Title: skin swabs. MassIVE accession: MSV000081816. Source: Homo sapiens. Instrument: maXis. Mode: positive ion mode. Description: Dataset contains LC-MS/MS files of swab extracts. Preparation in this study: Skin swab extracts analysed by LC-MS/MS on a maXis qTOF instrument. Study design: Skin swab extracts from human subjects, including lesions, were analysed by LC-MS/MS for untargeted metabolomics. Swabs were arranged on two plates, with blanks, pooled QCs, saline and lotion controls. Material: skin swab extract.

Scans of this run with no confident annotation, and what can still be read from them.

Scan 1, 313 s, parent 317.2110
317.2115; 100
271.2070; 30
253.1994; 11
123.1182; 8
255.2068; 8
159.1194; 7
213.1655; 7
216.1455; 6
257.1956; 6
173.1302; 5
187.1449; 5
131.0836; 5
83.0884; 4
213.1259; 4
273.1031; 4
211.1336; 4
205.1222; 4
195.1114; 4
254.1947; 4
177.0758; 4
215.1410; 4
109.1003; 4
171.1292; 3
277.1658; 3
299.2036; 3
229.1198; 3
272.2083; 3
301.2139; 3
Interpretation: Likely formula C20H28O3 ([M+H]+, ion C20H29O3+).
Annotated peaks: 317.2115 = C20H29O3+ (precursor); 299.2036 = C20H27O2+ (loss of H2O); 271.2070 = C19H27O+ (loss of CH2O2); 229.1198 = C15H17O2+ (loss of C5H12O); 215.1410 = C15H19O+; 213.1655 = C16H21+; 213.1259 = C15H17O+; 211.1336 = C12H19O3+; 205.1222 = C13H17O2+; 173.1302 = C13H17+; 131.0836 = C10H11+; 123.1182 = C9H15+; 109.1003 = C8H13+

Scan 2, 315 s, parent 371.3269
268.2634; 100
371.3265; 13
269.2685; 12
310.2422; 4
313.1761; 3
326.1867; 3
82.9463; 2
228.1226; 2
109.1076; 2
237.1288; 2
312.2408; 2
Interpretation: Tentative composition C21H43N2O3+.
Annotated peaks: 371.3265 = C21H43N2O3+ (precursor); 268.2634 = C17H34NO+

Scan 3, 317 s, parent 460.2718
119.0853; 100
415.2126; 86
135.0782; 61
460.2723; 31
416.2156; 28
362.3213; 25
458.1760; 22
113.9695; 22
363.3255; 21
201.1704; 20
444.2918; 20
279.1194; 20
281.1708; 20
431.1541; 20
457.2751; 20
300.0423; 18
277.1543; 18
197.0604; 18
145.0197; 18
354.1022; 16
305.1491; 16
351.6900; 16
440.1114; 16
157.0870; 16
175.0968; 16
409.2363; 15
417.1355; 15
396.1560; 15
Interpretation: Precursor loses C2H7N to 415.2126.

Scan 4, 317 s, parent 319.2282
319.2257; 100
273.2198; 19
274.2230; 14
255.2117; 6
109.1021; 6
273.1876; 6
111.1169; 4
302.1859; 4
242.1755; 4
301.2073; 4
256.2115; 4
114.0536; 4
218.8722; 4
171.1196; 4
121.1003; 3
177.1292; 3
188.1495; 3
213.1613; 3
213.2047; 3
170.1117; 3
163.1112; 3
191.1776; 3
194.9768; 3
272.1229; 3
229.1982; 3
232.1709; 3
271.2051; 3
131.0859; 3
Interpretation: Tentative composition C20H31O3+.

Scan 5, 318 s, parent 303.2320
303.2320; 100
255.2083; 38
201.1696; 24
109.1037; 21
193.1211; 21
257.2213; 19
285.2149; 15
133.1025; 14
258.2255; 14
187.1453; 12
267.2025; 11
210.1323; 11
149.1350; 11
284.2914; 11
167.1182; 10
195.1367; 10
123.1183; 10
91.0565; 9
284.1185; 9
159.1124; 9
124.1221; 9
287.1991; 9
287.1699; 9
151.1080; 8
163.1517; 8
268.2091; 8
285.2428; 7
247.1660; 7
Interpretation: Ion formula C20H31O2+; adduct and structure open.

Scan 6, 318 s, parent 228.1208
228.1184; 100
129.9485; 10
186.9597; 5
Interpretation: Ion formula C9H19NNaO4+; adduct and structure open. This ion alone may not settle the call.

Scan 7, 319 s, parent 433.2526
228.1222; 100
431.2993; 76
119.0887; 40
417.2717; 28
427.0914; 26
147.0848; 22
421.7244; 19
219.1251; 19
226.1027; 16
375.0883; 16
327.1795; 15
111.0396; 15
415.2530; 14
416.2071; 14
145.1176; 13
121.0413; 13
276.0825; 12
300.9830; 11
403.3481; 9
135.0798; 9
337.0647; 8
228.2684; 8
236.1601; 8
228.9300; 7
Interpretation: Ion formula C18H38N2NaO8+; adduct and structure open. This ion alone may not settle the call. Much of the strong signal is not assigned to this ion.

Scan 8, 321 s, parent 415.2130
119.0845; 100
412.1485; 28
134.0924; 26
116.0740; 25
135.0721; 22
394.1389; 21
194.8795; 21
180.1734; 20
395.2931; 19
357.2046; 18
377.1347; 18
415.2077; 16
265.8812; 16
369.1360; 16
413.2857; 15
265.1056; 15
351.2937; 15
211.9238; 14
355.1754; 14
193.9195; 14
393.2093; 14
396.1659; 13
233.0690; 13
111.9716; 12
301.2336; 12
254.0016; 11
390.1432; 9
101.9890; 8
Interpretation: Tentative composition C24H31O6+. A better scan would help confirm this. Much of the strong signal is not assigned to this ion.

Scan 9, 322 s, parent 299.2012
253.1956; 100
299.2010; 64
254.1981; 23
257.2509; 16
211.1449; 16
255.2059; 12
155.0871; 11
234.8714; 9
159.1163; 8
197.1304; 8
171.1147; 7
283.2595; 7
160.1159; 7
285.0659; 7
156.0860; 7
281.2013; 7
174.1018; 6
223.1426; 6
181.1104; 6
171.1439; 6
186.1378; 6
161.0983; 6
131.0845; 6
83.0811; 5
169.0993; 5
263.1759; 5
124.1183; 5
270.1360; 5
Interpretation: Likely formula C20H26O2 ([M+H]+, ion C20H27O2+).
Annotated peaks: 299.2010 = C20H27O2+ (precursor); 253.1956 = C19H25+ (loss of CH2O2); 197.1304 = C15H17+; 171.1147 = C13H15+; 169.0993 = C13H13+; 159.1163 = C12H15+; 155.0871 = C12H11+; 131.0845 = C10H11+
Candidates for C20H28O3 [M+H-H2O]+, with the chance of each: CC(C)c1ccc2c(c1)C(O)CC1C(C)(C(=O)O)CCCC21C 14%; other 86%

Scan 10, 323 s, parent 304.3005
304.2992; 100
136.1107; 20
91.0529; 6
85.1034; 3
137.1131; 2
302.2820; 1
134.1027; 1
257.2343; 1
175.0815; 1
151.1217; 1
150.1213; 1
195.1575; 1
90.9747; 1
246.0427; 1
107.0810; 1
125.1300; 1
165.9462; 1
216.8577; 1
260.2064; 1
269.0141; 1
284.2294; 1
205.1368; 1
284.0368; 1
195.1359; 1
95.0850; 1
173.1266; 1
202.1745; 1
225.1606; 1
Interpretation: Tentative composition C21H38N+.
Annotated peaks: 304.2992 = C21H38N+ (precursor); 136.1107 = C9H14N+; 91.0529 = C7H7+

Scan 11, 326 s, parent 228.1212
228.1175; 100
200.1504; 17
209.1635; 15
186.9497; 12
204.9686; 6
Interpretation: Ion formula C9H19NNaO4+; adduct and structure open. This ion alone may not settle the call.

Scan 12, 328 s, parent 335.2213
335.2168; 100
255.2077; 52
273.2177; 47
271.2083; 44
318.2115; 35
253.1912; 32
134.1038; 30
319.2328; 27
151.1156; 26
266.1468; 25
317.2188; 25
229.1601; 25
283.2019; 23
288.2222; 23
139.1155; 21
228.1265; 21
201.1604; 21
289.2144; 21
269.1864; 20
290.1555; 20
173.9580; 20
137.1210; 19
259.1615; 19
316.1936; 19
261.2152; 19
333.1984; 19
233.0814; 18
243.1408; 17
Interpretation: Precursor loses CH2O2 to 289.2144.

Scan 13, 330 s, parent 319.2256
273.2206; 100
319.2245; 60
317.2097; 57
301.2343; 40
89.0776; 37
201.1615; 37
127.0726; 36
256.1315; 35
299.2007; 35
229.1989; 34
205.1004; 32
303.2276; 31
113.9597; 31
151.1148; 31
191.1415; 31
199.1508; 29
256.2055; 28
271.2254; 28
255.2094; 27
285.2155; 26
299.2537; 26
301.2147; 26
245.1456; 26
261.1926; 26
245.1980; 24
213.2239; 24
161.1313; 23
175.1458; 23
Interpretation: Ion formula C20H31O3+; adduct and structure open.

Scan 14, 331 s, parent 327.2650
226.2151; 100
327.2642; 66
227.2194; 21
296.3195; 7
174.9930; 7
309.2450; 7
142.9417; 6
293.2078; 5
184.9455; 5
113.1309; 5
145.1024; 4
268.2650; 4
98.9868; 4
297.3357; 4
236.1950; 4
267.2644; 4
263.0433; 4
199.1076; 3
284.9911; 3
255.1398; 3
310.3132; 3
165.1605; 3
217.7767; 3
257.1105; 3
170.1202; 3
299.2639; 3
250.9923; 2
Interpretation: Likely formula C18H34N2O3 ([M+H]+, ion C18H35N2O3+). A better scan would help confirm this.
Annotated peaks: 327.2642 = C18H35N2O3+ (precursor); 268.2650 = C17H34NO+ (loss of CHNO2); 226.2151 = C14H28NO+; 145.1024 = C11H13+; 113.1309 = C8H17+

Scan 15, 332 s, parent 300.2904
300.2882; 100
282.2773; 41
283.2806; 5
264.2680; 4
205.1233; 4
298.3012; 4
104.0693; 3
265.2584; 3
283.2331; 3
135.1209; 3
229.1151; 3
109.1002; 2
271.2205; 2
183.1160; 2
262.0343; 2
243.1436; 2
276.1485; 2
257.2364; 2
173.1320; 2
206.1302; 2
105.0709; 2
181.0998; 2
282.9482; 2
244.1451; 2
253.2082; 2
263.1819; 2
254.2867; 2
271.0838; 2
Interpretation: Likely formula C18H37NO2 ([M+H]+, ion C18H38NO2+).
Annotated peaks: 300.2882 = C18H38NO2+ (precursor); 282.2773 = C18H36NO+ (loss of H2O); 264.2680 = C18H34N+ (loss of 2 H2O); 109.1002 = C8H13+; 105.0709 = C8H9+; 104.0693 = C4H10NO2+

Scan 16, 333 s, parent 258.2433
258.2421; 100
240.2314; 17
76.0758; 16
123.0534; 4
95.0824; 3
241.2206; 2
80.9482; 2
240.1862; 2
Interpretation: [M+H]+ of C15H31NO2; a weak lead is Lauric isopropanolamide, CCCCCCCCCCCC(=O)NCC(C)O or something close to it. Likely class: Fatty Acyls.
Annotated peaks: 258.2421 = C15H32NO2+ (precursor); 240.2314 = C15H30NO+ (loss of H2O); 76.0758 = C3H10NO+
Candidates for C15H31NO2 [M+H]+, with the chance of each: Lauric isopropanolamide, CCCCCCCCCCCC(=O)NCC(C)O 51%; other 49%

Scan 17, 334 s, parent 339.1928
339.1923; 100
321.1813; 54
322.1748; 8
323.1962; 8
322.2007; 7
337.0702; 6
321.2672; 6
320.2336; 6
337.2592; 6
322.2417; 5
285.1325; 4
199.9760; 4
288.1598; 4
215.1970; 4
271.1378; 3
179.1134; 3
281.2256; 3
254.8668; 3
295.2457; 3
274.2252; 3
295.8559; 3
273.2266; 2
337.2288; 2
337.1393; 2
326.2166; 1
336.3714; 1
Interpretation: Likely formula C20H28O3 ([M+Na]+, ion C20H28NaO3+). A better scan would help confirm this.
Annotated peaks: 339.1923 = C20H28NaO3+ (precursor); 321.1813 = C20H26NaO2+ (loss of H2O)
Candidates for C20H28O3 [M+Na]+, with the chance of each: CC(C)(O)c1ccc2c(c1)CCC1C(C)(C(=O)O)CCCC21C 16%; CC(C)c1ccc2c(c1)C(O)CC1C(C)(C(=O)O)CCCC21C 8%; other 76%

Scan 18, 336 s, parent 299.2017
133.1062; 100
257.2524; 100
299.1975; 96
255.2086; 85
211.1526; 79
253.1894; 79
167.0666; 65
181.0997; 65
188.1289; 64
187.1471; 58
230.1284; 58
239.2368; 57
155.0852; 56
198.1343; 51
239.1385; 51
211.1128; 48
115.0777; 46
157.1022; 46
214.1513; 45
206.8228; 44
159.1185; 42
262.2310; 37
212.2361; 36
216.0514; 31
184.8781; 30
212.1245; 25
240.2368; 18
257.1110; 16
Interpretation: Ion formula C20H27O2+; adduct and structure open. A better scan would help confirm this. Much of the strong signal is not assigned to this ion.

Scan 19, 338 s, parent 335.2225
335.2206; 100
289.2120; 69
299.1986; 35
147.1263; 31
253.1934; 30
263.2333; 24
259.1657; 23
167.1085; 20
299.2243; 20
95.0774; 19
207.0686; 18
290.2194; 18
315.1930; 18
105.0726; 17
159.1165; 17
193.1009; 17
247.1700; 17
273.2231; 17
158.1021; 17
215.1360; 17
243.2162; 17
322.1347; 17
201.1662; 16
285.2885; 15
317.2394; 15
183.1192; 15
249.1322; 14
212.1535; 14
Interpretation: Likely formula C20H30O4 ([M+H]+, ion C20H31O4+).
